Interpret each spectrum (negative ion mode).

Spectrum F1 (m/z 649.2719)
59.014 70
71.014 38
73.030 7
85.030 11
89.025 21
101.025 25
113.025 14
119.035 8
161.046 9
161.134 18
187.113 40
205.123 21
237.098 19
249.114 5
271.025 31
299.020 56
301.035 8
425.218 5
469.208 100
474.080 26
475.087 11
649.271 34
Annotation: Ion formula probably C29H45O16-. Confidence 0.65. Collision energy 27.5.
Annotated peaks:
59.014: C2H3O2-
71.014: C3H3O2-
73.030: C3H5O2-
85.030: C4H5O2-
89.025: C3H5O3-
101.025: C4H5O3-
113.025: C5H5O3-
119.035: C4H7O4-
161.046: C6H9O5-
161.134: C12H17-
187.113: C13H15O-
205.123: C13H17O2-
237.098: C9H17O7-
249.114: C14H17O4-
301.035: C15H9O7-
425.218: C22H33O8-
469.208: C23H33O10-
649.271: C29H45O16- precursor

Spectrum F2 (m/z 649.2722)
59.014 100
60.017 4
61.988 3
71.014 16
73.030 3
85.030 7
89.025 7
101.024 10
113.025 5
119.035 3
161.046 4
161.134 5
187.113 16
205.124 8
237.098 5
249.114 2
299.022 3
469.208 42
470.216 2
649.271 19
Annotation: Ion formula probably C29H45O16-. Confidence 0.65. Collision energy 27.5.
Annotated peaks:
59.014: C2H3O2-
71.014: C3H3O2-
85.030: C4H5O2-
89.025: C3H5O3-
101.024: C4H5O3-
113.025: C5H5O3-
161.046: C6H9O5-
161.134: C12H17-
187.113: C13H15O-
205.124: C13H17O2-
237.098: C9H17O7-
469.208: C23H33O10-
649.271: C29H45O16- precursor

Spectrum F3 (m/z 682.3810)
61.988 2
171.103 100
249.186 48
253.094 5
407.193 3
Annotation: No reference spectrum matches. Candidate ion formulas, none certain: C35H56NO12- 0.82. If C35H56NO12-: fragment formulas: 253.094 C9H17O8-, 249.186 C16H25O2-, 171.103 C9H15O3-. Collision energy 27.5.

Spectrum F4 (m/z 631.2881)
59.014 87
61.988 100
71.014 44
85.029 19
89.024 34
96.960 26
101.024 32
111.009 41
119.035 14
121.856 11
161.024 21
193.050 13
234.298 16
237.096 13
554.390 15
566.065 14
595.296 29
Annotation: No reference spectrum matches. Formula: undetermined. By mass alone: 119.035 C4H7O4-, 111.009 C5H3O3-, 101.024 C4H5O3-, 89.024 C3H5O3-, 85.029 C4H5O2-, 71.014 C3H3O2-, 59.014 C2H3O2-. Commonly read as 89.024 (lactate), though other structures fit. Collision energy 27.5.

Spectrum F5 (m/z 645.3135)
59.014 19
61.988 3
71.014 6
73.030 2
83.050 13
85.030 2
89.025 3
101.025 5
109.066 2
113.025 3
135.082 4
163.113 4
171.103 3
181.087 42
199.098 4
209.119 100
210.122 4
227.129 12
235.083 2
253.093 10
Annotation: Ion formula probably C31H49O14-. Confidence 0.81. Collision energy 27.5.
Annotated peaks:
59.014: C2H3O2-
71.014: C3H3O2-
83.050: C5H7O-
101.025: C4H5O3-
135.082: C9H11O-
181.087: C10H13O3-
199.098: C10H15O4-
209.119: C12H17O3-
227.129: C12H19O4-
253.093: C9H17O8-

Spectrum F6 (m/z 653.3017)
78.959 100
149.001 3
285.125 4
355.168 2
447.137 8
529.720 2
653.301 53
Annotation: Ion formula probably C33H51O9P2-. Confidence 0.64. Collision energy 27.5.
Annotated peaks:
78.959: O3P-
653.301: C33H51O9P2- precursor

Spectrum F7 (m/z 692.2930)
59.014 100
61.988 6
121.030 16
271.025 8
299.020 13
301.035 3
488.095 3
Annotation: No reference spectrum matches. Candidate ion formulas, none certain: C34H46NO14- 0.55. If C34H46NO14-: peaks explained: 121.030 C7H5O2-, 59.014 C2H3O2-. Collision energy 27.5.

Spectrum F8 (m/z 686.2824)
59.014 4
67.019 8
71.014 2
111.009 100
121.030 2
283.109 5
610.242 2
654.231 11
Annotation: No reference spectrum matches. Formula: undetermined. By mass alone: 111.009 C5H3O3-, 67.019 C4H3O-. Collision energy 27.5.

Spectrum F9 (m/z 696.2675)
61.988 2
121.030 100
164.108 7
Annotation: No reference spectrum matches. Candidate ion formulas, none certain: C36H42NO13- 0.14. By mass alone: 164.108 C10H14NO-. Collision energy 27.5.

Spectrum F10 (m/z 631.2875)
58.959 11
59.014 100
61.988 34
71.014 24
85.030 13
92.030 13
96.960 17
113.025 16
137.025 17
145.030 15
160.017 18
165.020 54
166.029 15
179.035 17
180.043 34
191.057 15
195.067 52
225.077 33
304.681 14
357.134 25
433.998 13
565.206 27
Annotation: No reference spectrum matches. Candidate ion formulas, none certain: C32H43N2O11- 0.09. By mass alone: 113.025 C5H5O3-, 85.030 C4H5O2-, 71.014 C3H3O2-, 59.014 C2H3O2-. Commonly read as 113.025 (hexuronic acid or hexose fragment), though other structures fit. Collision energy 27.5.

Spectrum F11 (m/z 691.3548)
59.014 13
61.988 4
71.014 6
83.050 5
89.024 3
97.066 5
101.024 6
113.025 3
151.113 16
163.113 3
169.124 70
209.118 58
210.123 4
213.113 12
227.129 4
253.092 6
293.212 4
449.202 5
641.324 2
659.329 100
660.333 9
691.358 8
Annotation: A weak lead: MGDG 24:3;O5, C33H56O15, [M-H]-. Confidence 0.56. Collision energy 27.5.
Annotated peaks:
59.014: C2H3O2-
71.014: C3H3O2-
83.050: C5H7O-
97.066: C6H9O-
101.024: C4H5O3-
151.113: C10H15O-
169.124: C10H17O2-
209.118: C12H17O3-
213.113: C11H17O4-
253.092: C9H17O8-
293.212: C18H29O3-
449.202: C20H33O11-
659.329: C32H51O14-
691.358: C33H55O15- precursor

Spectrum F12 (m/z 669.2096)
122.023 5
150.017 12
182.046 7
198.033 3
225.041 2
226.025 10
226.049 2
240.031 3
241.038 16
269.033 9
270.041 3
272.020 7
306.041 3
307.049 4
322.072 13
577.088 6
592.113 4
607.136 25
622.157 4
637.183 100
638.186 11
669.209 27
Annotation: Ion formula probably C36H33N2O11-. Confidence 0.58. Collision energy 27.5.
Chance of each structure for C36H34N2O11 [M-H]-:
Citbismine E, COc1cc2c(c(O)c1C1c3c(cc(O)c4c(=O)c5ccc(O)c(OC)c5n(C)c34)OC1C(C)(C)O)c(=O)c1ccc(O)c(OC)c1n2C, p=0.20
COc1cc2[nH]c3c(OC)c(OC)ccc3c(=O)c2c(O)c1C1c2c(cc(O)c3c(=O)c4ccc(O)c(OC)c4n(C)c23)OC1C(C)(C)O, p=0.18
not listed, p=0.62
Annotated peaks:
182.046: C8H8NO4-
241.038: C13H7NO4-•
322.072: C18H12NO5-
607.136: C33H23N2O10-
637.183: C35H29N2O10-
669.209: C36H33N2O11- precursor

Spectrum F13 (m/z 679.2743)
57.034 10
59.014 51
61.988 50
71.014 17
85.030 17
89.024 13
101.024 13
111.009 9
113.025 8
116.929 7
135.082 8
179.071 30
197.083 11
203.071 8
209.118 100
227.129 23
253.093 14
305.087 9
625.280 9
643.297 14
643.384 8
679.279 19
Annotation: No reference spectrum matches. Candidate ion formulas, none certain: C25H47N2O19- 0.11. Neutral losses: HCl to 643.297. By mass alone: 135.082 C9H11O-, 113.025 C5H5O3-, 111.009 C5H3O3-, 101.024 C4H5O3-, 89.024 C3H5O3-, 85.030 C4H5O2-, 71.014 C3H3O2-, 59.014 C2H3O2-, 57.034 C3H5O-. Collision energy 27.5.

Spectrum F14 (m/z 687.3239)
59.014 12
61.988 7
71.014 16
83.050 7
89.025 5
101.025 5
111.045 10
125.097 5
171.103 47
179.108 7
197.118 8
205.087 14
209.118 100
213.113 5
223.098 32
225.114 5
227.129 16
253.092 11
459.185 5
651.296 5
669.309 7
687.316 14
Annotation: Likely formula C33H52O15 ([M-H]-, ion C33H51O15-). Confidence 0.75. Collision energy 27.5.
Annotated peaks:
59.014: C2H3O2-
71.014: C3H3O2-
83.050: C5H7O-
89.025: C3H5O3-
101.025: C4H5O3-
111.045: C6H7O2-
125.097: C8H13O-
171.103: C9H15O3-
179.108: C11H15O2-
197.118: C11H17O3-
205.087: C12H13O3-
209.118: C12H17O3-
213.113: C11H17O4-
223.098: C12H15O4-
225.114: C12H17O4-
227.129: C12H19O4-
253.092: C9H17O8-

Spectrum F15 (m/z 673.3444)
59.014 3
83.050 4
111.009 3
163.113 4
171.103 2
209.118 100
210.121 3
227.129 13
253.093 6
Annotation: Probably MGDG 24:4;O4, C33H54O14, as [M-H]-. Confidence 0.75. Collision energy 27.5.
Annotated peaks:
83.050: C5H7O-
209.118: C12H17O3-
227.129: C12H19O4-
253.093: C9H17O8-

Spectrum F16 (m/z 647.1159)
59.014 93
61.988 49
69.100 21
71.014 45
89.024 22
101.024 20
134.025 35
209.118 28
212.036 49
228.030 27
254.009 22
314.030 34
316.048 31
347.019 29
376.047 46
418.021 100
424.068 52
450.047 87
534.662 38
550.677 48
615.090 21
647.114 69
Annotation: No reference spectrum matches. Formula: undetermined. Neutral losses: CH4O to 615.090. By mass alone: 101.024 C4H5O3-, 89.024 C3H5O3-, 71.014 C3H3O2-, 59.014 C2H3O2-. Commonly read as 89.024 (lactate), though other structures fit. Collision energy 27.5.

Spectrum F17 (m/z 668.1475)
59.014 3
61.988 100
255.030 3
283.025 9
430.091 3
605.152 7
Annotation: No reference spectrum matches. Candidate ion formulas, none certain: C28H30NO18- 0.76. Collision energy 27.5.

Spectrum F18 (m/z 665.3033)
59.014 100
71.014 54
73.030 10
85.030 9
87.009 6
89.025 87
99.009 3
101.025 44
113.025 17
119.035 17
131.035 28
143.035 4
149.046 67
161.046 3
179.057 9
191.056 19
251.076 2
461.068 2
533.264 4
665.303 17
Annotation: Likely formula C30H50O16 ([M-H]-, ion C30H49O16-). Confidence 0.90. Collision energy 27.5.
Annotated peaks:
59.014: C2H3O2-
71.014: C3H3O2-
73.030: C3H5O2-
85.030: C4H5O2-
87.009: C3H3O3-
89.025: C3H5O3-
101.025: C4H5O3-
113.025: C5H5O3-
119.035: C4H7O4-
131.035: C5H7O4-
149.046: C5H9O5-
179.057: C6H11O6-
191.056: C7H11O6-
665.303: C30H49O16- precursor

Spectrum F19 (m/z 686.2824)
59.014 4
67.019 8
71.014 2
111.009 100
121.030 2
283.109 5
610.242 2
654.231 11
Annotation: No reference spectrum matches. Formula: undetermined. By mass alone: 111.009 C5H3O3-, 67.019 C4H3O-. Collision energy 27.5.

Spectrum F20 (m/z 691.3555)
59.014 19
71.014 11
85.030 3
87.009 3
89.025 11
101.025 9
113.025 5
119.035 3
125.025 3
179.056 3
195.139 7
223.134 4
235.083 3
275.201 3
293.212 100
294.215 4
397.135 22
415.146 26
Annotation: Ion formula probably C33H55O15-. Confidence 0.80. Collision energy 27.5.
Annotated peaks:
59.014: C2H3O2-
71.014: C3H3O2-
89.025: C3H5O3-
101.025: C4H5O3-
113.025: C5H5O3-
195.139: C12H19O2-
223.134: C13H19O3-
293.212: C18H29O3-
397.135: C15H25O12-
415.146: C15H27O13-

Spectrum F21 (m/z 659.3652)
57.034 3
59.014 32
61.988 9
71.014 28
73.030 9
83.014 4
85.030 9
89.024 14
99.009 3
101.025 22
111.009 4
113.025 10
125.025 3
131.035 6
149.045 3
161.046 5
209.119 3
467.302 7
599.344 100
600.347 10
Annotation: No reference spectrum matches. Candidate ion formulas, none certain: C33H55O13- 0.80; C34H51N4O9- 0.08. If C33H55O13-: peaks explained: 599.344 C31H51O11-, 467.302 C26H43O7-, 161.046 C6H9O5-, 131.035 C5H7O4-, 113.025 C5H5O3-, 111.009 C5H3O3-, 101.025 C4H5O3-, 89.024 C3H5O3-, 85.030 C4H5O2-, 83.014 C4H3O2-, 73.030 C3H5O2-, 71.014 C3H3O2-, 59.014 C2H3O2-. Neutral losses: C2H4O2 to 599.344. Collision energy 27.5.

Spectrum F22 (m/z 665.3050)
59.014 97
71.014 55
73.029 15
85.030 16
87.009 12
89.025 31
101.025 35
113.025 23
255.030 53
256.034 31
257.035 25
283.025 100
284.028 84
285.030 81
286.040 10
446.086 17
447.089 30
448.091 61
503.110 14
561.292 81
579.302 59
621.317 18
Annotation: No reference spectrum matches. Candidate ion formulas, none certain: C29H50N2O13P- 0.14. Neutral losses: CO2 to 621.317. By mass alone: 113.025 C5H5O3-, 101.025 C4H5O3-, 89.025 C3H5O3-, 87.009 C3H3O3-, 85.030 C4H5O2-, 73.029 C3H5O2-, 71.014 C3H3O2-, 59.014 C2H3O2-. Commonly read as 113.025 (hexuronic acid or hexose fragment), 89.025 (lactate), though other structures fit. Collision energy 27.5.

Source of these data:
Study organism: Aconitum carmichaelii
Mass spectrometer: Q Exactive
Study: Reference metabolome of Aconitum carmichaelii, several tissues, redundant spectra removed
